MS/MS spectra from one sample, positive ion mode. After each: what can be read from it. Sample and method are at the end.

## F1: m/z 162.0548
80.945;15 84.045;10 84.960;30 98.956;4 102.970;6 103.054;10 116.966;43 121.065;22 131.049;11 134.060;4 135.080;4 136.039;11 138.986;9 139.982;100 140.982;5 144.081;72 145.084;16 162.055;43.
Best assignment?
Best ion formula, uncertain: C9H8NO2+. Possibly formed in the source. Much of the strong signal is not assigned to this ion. tR 85 s.

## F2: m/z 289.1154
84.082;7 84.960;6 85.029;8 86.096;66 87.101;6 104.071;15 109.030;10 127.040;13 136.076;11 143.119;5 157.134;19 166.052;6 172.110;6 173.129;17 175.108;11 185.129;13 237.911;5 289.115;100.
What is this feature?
Fragments with one fitting formula: 104.071 C4H10NO2+, 86.096 C5H12N+, 85.029 C4H5O2+, 84.082 C5H10N+. No confident formula. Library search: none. tR 86 s.

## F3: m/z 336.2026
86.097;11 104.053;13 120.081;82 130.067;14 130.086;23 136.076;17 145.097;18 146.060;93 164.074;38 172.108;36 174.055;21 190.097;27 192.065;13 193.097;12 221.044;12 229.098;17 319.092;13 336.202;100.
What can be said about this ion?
Fragments with one fitting formula: 145.097 C6H13N2O2+, 120.081 C8H10N+, 86.097 C5H12N+. No confident formula. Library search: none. tR 86 s.

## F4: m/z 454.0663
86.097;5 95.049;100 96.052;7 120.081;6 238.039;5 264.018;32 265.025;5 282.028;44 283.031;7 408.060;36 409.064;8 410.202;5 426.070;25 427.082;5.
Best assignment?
Precursor loses CO to 426.070, CH2O2 to 408.060. Fragments with one fitting formula: 120.081 C8H10N+. No confident formula. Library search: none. tR 86 s.

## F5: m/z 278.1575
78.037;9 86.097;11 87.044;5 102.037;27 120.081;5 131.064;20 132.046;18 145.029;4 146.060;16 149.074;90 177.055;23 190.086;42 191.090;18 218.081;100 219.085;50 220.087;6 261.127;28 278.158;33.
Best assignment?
Precursor loses C3H9N to 219.085. Fragments with one fitting formula: 120.081 C8H10N+, 86.097 C5H12N+. No confident formula. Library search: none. tR 87 s.

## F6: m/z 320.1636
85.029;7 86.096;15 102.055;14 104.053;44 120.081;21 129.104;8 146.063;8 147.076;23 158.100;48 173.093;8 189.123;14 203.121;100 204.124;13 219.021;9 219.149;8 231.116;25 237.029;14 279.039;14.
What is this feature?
[M+H]+ of C13H25N3O4S; a weak lead is Met-Val-Ala, CSCCC(N)C(=O)NC(C(=O)NC(C)C(=O)O)C(C)C or something close to it. tR 87 s.
Possible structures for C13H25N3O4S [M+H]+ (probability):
- Met-Val-Ala, CSCCC(N)C(=O)NC(C(=O)NC(C)C(=O)O)C(C)C, p=40%
- something else, p=60%
Peak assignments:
- 85.029: C4H5O2+
- 86.096: C5H12N+
- 102.055: C4H8NO2+
- 104.053: C4H10NS+
- 120.081: C8H10N+
- 146.063: C6H12NOS+ (loss of C7H14N2O3)
- 147.076: C5H11N2O3+ (loss of C8H15NOS)
- 158.100: C8H16NS+ (loss of C5H10N2O4)
- 173.093: C7H13N2O3+ (loss of C6H13NOS)
- 189.123: C8H17N2O3+ (loss of C5H9NOS)
- 203.121: C9H19N2OS+ (loss of C4H7NO3)
- 219.149: C13H19N2O+ (loss of H7NO3S)
- 231.116: C10H19N2O2S+ (loss of C3H7NO2)

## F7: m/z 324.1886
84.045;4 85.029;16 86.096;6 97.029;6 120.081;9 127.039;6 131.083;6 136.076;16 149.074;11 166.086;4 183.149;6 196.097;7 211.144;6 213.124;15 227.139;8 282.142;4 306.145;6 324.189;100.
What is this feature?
Precursor loses C3H6 to 282.142. Fragments with one fitting formula: 120.081 C8H10N+, 86.096 C5H12N+, 85.029 C4H5O2+, 84.045 C4H6NO+. No confident formula. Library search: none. tR 87 s.

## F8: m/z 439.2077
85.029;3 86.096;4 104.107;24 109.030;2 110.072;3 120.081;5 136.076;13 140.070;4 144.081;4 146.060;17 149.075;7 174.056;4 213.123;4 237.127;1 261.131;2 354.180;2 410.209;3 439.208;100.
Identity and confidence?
Fragments with one fitting formula: 144.081 C10H10N+, 120.081 C8H10N+, 104.107 C5H14NO+, 86.096 C5H12N+, 85.029 C4H5O2+. No confident formula. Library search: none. tR 88 s.

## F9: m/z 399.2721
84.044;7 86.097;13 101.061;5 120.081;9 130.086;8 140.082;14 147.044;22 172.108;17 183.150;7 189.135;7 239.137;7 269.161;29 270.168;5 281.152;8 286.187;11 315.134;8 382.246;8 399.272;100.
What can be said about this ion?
Precursor loses NH3 to 382.246. Fragments with one fitting formula: 120.081 C8H10N+, 86.097 C5H12N+, 84.044 C4H6NO+. No confident formula. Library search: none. tR 88 s.

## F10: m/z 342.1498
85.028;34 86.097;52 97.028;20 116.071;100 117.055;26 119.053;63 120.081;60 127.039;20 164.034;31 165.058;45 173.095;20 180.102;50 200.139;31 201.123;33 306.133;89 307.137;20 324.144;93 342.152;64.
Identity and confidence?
Fragments with one fitting formula: 120.081 C8H10N+, 117.055 C5H9O3+, 116.071 C5H10NO2+, 86.097 C5H12N+, 85.028 C4H5O2+. No confident formula. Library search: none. tR 88 s.

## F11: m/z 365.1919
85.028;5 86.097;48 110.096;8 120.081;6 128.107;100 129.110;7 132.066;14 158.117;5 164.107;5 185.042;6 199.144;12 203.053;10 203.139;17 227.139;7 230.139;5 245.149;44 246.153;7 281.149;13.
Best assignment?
Ion C15H29N2O8+, likely [M+H]+ of C15H28N2O8; structure open. tR 88 s.
Peak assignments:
- 85.028: C4H5O2+
- 86.097: C5H12N+
- 110.096: C7H12N+
- 120.081: C8H10N+
- 128.107: C7H14NO+
- 132.066: C5H10NO3+
- 158.117: C8H16NO2+
- 164.107: C10H14NO+
- 199.144: C10H19N2O2+ (loss of C5H10O6)
- 203.139: C9H19N2O3+ (loss of C6H10O5)
- 227.139: C11H19N2O3+ (loss of C4H10O5)
- 230.139: C11H20NO4+ (loss of C4H9NO4)
- 245.149: C11H21N2O4+ (loss of C4H8O4)
- 281.149: C14H21N2O4+ (loss of CH8O4)

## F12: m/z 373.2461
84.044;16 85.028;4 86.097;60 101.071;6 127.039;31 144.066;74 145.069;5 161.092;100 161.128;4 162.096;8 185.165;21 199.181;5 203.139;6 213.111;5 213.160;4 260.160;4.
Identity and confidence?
Best ion formula, uncertain: C17H33N4O5+. A better scan would help confirm this. tR 91 s.
Peak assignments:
- 84.044: C4H6NO+
- 85.028: C4H5O2+
- 86.097: C5H12N+
- 101.071: C4H9N2O+
- 127.039: C6H7O3+
- 144.066: C6H10NO3+
- 161.092: C6H13N2O3+
- 161.128: C7H17N2O2+
- 185.165: C10H21N2O+ (loss of C7H12N2O4)
- 199.181: C11H23N2O+ (loss of C6H10N2O4)
- 203.139: C9H19N2O3+ (loss of C8H14N2O2)
- 213.160: C11H21N2O2+ (loss of C6H12N2O3)
- 260.160: C11H22N3O4+ (loss of C6H11NO)

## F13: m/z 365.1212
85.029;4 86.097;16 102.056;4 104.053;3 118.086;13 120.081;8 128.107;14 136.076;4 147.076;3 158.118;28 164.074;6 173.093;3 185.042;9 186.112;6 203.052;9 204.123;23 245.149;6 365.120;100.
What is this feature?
Fragments with one fitting formula: 147.076 C5H11N2O3+, 120.081 C8H10N+, 118.086 C5H12NO2+, 86.097 C5H12N+, 85.029 C4H5O2+. No confident formula. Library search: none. tR 92 s.

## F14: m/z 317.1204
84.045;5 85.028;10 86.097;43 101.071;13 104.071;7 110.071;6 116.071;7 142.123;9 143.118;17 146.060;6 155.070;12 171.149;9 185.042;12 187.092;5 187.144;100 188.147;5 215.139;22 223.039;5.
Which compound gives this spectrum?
Fragments with one fitting formula: 116.071 C5H10NO2+, 104.071 C4H10NO2+, 101.071 C4H9N2O+, 86.097 C5H12N+, 85.028 C4H5O2+. No confident formula. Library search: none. tR 94 s.

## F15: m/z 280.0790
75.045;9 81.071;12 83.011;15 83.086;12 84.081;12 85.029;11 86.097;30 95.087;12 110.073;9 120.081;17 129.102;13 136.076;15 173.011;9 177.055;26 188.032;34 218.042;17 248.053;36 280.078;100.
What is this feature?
Best ion formula, uncertain: C11H15NNaO6+. A better scan would help confirm this. tR 94 s.
Peak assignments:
- 75.045: C3H7O2+
- 81.071: C6H9+ (loss of C5H6NNaO6)
- 83.011: C2H4NaO2+ (loss of C9H11NO4)
- 83.086: C6H11+ (loss of C5H4NNaO6)
- 84.081: C5H10N+ (loss of C6H5NaO6)
- 85.029: C4H5O2+ (loss of C7H10NNaO4)
- 86.097: C5H12N+ (loss of C6H3NaO6)
- 120.081: C8H10N+ (loss of C3H5NaO6)
- 136.076: C8H10NO+ (loss of C3H5NaO5)
- 177.055: C10H9O3+ (loss of CH6NNaO3)
- 188.032: C8H7NNaO3+ (loss of C3H8O3)
- 218.042: C9H9NNaO4+ (loss of C2H6O2)
- 248.053: C10H11NNaO5+ (loss of CH4O)
- 280.078: precursor

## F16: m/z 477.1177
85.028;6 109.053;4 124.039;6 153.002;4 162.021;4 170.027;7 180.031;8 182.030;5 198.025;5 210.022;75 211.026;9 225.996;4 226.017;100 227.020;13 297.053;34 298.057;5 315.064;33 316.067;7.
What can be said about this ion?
Ion C18H25N2O11S+, likely [M+H]+ of C18H24N2O11S; structure open. tR 95 s.
Peak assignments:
- 85.028: C4H5O2+
- 124.039: C6H6NO2+
- 153.002: C3H5O7+
- 162.021: C5H8NO3S+
- 170.027: C7H8NO2S+
- 182.030: C4H8NO7+
- 198.025: C4H8NO8+
- 210.022: C9H8NO3S+
- 226.017: C9H8NO4S+
- 297.053: C12H13N2O5S+ (loss of C6H12O6)
- 315.064: C12H15N2O6S+ (loss of C6H10O5)

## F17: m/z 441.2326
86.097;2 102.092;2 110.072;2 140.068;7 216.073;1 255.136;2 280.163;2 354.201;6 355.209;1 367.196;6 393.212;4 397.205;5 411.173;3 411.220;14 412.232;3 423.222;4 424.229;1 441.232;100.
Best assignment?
Best ion formula, uncertain: C18H34N4NaO7+. Another ion of the same compound would help confirm this. tR 95 s.
Peak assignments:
- 86.097: C5H12N+
- 102.092: C5H12NO+
- 140.068: C5H11NNaO2+
- 280.163: C12H23N3NaO3+ (loss of C6H11NO4)
- 393.212: C17H30N4NaO5+ (loss of CH4O2)
- 397.205: C16H30N4NaO6+ (loss of C2H4O)
- 411.220: C17H32N4NaO6+ (loss of CH2O)
- 423.222: C18H32N4NaO6+ (loss of H2O)
- 424.229: C18H33N4NaO6+•
- 441.232: precursor

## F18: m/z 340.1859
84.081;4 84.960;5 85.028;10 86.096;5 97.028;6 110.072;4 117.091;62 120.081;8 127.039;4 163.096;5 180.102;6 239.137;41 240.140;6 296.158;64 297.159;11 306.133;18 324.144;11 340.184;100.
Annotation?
Fragments with one fitting formula: 120.081 C8H10N+, 86.096 C5H12N+, 85.028 C4H5O2+, 84.081 C5H10N+. No confident formula. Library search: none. tR 95 s.

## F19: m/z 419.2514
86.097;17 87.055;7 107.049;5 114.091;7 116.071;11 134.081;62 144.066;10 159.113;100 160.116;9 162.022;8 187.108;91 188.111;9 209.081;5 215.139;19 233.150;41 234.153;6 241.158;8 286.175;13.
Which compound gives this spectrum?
Best ion formula, uncertain: C18H35N4O7+. tR 96 s.
Peak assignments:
- 86.097: C5H12N+
- 87.055: C3H7N2O+
- 107.049: C7H7O+
- 114.091: C6H12NO+
- 116.071: C5H10NO2+
- 134.081: C5H12NO3+
- 144.066: C6H10NO3+
- 159.113: C7H15N2O2+
- 187.108: C8H15N2O3+
- 209.081: C11H13O4+
- 215.139: C10H19N2O3+
- 233.150: C10H21N2O4+ (loss of C8H14N2O3)
- 286.175: C13H24N3O4+ (loss of C5H11NO3)

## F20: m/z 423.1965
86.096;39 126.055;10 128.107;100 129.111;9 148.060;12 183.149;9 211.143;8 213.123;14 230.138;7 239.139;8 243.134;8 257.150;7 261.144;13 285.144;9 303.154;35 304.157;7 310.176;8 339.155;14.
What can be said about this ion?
Best ion formula, uncertain: C17H31N2O10+. This spectrum alone may not be enough to confirm it. tR 96 s.
Peak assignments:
- 86.096: C5H12N+
- 126.055: C6H8NO2+
- 128.107: C7H14NO+
- 148.060: C5H10NO4+
- 183.149: C10H19N2O+
- 211.143: C11H19N2O2+
- 213.123: C10H17N2O3+
- 230.138: C11H20NO4+ (loss of C6H11NO6)
- 239.139: C12H19N2O3+ (loss of C5H12O7)
- 243.134: C11H19N2O4+ (loss of C6H12O6)
- 257.150: C12H21N2O4+ (loss of C5H10O6)
- 261.144: C11H21N2O5+ (loss of C6H10O5)
- 285.144: C13H21N2O5+ (loss of C4H10O5)
- 303.154: C13H23N2O6+ (loss of C4H8O4)
- 339.155: C16H23N2O6+ (loss of CH8O4)

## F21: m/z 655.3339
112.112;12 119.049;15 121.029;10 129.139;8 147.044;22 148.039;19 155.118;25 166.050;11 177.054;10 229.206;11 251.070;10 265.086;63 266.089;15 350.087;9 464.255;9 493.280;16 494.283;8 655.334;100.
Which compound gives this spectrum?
Ion C34H47N4O9+, likely [M+H]+ of C34H46N4O9; structure open. tR 99 s.
Peak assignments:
- 112.112: C7H14N+
- 119.049: C8H7O+
- 121.029: C7H5O2+
- 129.139: C7H17N2+
- 147.044: C9H7O2+
- 148.039: C8H6NO2+
- 155.118: C8H15N2O+
- 166.050: C8H8NO3+
- 177.054: C10H9O3+
- 251.070: C16H11O3+
- 265.086: C17H13O3+
- 350.087: C16H16NO8+
- 464.255: C27H34N3O4+ (loss of C7H13NO5)
- 655.334: precursor

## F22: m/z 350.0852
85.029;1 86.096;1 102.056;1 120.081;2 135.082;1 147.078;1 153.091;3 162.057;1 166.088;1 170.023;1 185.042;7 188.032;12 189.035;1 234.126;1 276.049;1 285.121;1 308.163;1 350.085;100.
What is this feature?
Ion C14H17NNaO8+, likely [M+Na]+ of C14H17NO8; structure open. A better scan would help confirm this. tR 99 s.
Possible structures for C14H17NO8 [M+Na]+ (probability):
- HBOA + O-Hex, O=C1Nc2ccccc2OC1OC1OC(CO)C(O)C(O)C1O, p=31%
- O=C1Oc2ccccc2NC1OC1OC(CO)C(O)C(O)C1O, p=5%
- something else, p=64%
Peak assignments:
- 85.029: C4H5O2+
- 86.096: C5H12N+
- 120.081: C8H10N+
- 147.078: C8H12NaO+
- 153.091: C9H13O2+ (loss of C5H4NNaO6)
- 185.042: C6H10NaO5+ (loss of C8H7NO3)
- 188.032: C8H7NNaO3+ (loss of C6H10O5)
- 350.085: precursor

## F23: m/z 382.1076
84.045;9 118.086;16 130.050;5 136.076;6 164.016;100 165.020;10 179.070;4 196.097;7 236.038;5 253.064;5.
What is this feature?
Fragments with one fitting formula: 118.086 C5H12NO2+, 84.045 C4H6NO+. Tentative formulas, best first: C16H20N3O6S+ (93% of fragment height). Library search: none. tR 101 s.

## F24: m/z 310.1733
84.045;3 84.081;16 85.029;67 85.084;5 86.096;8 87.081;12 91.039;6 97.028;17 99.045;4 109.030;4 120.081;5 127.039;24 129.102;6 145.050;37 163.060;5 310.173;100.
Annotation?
Fragments with one fitting formula: 99.045 C5H7O2+, 91.039 C3H7O3+, 86.096 C5H12N+, 85.029 C4H5O2+, 84.081 C5H10N+. No confident formula. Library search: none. tR 101 s.

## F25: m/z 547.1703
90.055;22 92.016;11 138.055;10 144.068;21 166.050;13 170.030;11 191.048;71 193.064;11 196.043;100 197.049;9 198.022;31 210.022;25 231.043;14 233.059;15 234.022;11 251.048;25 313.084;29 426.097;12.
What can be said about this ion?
Best ion formula, uncertain: C21H31N4O11S+. tR 104 s.
Peak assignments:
- 90.055: C3H8NO2+
- 92.016: C2H6NOS+
- 138.055: C7H8NO2+
- 144.068: C9H8N2+•
- 166.050: C8H8NO3+
- 170.030: C3H8NO7+
- 196.043: C9H10NO2S+
- 198.022: C8H8NO3S+
- 210.022: C9H8NO3S+
- 313.084: C13H17N2O5S+
- 426.097: C17H20N3O8S+ (loss of C4H11NO3)

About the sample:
Organism: Zea mays with Bacillus subtilis
Mass spectrometer: Q-Exactive
Preparation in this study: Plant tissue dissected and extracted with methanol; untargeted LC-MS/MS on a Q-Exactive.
Extract: methanol
Material: corn plant tissue
Treatment: Bacillus subtilis inoculation
Title: Corn-Bacillus Interaction V
